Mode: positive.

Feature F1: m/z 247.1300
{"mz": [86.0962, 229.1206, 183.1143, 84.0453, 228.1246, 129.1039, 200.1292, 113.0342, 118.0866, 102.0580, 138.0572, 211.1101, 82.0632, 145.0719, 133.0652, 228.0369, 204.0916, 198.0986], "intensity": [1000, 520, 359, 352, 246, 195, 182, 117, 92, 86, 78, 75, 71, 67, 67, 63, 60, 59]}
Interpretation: C10H19N2O5+; most likely C10H18N2O5 as [M+H]+. No structure assigned. Observed at 36 s.

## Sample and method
Species: Homo sapiens
Acquired on: maXis
Sample: material: stool; recent antibiotic use: Never; extract: ethanol extraction; clinical group: rotavirus vaccine non-responder
Dataset: CMI - UVA Fecal Metabolomics 10.11.2018
Repository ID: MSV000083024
